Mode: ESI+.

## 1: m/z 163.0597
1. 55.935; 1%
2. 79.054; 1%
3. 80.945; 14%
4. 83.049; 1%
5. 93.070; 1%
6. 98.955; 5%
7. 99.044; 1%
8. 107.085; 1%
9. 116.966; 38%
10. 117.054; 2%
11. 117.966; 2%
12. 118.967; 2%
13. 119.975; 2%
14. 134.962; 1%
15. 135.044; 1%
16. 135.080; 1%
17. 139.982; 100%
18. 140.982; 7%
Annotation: Best ion formula, uncertain: C6H11O5+. This scan alone may not settle the call. Much of the strong signal is not assigned to this ion. Elutes at 0.2 min.

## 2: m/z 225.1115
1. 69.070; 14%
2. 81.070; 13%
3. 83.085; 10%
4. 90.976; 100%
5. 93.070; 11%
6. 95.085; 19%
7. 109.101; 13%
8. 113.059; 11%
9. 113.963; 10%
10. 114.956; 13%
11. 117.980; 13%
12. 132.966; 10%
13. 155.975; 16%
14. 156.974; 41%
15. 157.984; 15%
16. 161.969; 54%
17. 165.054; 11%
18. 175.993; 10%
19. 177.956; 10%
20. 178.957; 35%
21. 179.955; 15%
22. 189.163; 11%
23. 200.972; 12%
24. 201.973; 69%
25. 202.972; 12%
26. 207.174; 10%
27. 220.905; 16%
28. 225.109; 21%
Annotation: Likely formula C12H16O4 ([M+H]+, ion C12H17O4+). Much of the strong signal is not assigned to this ion. Elutes at 0.2 min.

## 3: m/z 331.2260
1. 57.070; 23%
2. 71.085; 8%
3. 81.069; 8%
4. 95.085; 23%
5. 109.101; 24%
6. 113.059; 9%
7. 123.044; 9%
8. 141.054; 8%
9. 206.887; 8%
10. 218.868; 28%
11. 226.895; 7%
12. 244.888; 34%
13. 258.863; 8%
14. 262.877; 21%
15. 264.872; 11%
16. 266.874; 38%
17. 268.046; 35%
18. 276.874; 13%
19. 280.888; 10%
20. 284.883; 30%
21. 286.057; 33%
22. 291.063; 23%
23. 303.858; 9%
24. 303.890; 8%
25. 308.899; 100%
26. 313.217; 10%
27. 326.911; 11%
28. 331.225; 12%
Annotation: The ion is C21H31O3+. This scan alone may not settle the call. Much of the strong signal is not assigned to this ion. Elutes at 0.2 min.

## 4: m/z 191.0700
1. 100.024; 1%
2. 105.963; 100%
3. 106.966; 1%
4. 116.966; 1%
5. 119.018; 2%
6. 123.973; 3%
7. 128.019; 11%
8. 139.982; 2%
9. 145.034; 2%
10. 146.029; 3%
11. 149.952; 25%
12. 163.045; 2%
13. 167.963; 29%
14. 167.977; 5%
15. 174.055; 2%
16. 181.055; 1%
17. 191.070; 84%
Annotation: Best ion formula, uncertain: C11H11O3+. This scan alone may not settle the call. Much of the strong signal is not assigned to this ion. Elutes at 0.2 min.

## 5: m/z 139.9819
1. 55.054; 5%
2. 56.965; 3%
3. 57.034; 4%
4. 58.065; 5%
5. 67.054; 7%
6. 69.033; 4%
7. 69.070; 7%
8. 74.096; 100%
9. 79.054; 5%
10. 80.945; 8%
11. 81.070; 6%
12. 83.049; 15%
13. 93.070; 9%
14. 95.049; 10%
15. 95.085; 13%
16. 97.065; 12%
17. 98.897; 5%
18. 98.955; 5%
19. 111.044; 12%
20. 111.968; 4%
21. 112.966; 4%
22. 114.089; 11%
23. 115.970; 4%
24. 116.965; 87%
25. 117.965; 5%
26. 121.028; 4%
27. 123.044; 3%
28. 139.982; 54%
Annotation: Reads as inorganic or metal-containing ion. This scan alone may not settle the call. (p = 0.78). Elutes at 0.2 min.

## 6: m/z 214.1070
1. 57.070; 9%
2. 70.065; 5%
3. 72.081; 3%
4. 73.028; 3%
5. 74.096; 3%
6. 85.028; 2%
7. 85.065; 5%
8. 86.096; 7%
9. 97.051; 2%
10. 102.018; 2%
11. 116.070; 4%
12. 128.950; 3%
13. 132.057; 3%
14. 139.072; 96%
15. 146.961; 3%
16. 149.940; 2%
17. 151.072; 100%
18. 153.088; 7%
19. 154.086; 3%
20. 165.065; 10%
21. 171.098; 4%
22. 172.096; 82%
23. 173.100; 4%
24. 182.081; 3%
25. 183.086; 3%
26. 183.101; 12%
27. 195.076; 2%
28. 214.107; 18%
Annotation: Best ion formula, uncertain: C10H16NO4+. Elutes at 0.2 min.

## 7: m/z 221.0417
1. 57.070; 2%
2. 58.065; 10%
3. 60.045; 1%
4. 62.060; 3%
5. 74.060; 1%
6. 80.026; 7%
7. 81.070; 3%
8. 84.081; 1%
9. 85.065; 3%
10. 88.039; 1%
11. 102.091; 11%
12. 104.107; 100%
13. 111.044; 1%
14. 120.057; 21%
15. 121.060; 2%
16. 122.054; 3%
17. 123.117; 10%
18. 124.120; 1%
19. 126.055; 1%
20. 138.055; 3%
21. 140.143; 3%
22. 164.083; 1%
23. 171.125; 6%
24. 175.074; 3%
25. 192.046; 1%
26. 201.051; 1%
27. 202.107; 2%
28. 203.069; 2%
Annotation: Best ion formula, uncertain: C6H14KO6+. Another ion of the same compound would help confirm this. Much of the strong signal is not assigned to this ion. Elutes at 0.3 min.

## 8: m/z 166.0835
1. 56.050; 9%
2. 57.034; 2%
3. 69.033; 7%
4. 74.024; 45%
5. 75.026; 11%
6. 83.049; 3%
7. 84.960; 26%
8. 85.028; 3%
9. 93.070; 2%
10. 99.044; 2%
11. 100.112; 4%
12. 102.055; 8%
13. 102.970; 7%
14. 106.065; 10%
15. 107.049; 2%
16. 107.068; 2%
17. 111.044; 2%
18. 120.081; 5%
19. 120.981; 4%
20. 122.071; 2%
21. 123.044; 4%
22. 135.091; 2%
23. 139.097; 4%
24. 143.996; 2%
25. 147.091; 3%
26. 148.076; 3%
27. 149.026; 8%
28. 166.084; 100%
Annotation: Likely formula C7H13NO2 ([M+Na]+, ion C7H13NNaO2+). Another ion of the same compound would help confirm this. (p = 0.70). Elutes at 0.3 min.
Fragment ions: 166.084 C7H13NNaO2+ precursor; 111.044 C6H7O2+ (loss of CH6NNa); 107.049 C7H7O+ (loss of H6NNaO); 106.065 C7H8N+ (loss of H5NaO2); 102.055 C4H8NO2+ (loss of C3H5Na); 99.044 C5H7O2+ (loss of C2H6NNa); 85.028 C4H5O2+ (loss of C3H8NNa); 83.049 C5H7O+ (loss of C2H6NNaO); 74.024 C2H4NO2+ (loss of C5H9Na); 69.033 C4H5O+ (loss of C3H8NNaO); 57.034 C3H5O+; 56.050 C3H6N+

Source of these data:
Organism listed for the study: Alternaria
MS platform: Q Exactive
Time: 3 weeks
Extract: ethyl acetate
Method: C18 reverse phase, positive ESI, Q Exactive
Material: fungal culture extract
Study: Chemical and Genetic Fungal Diversity
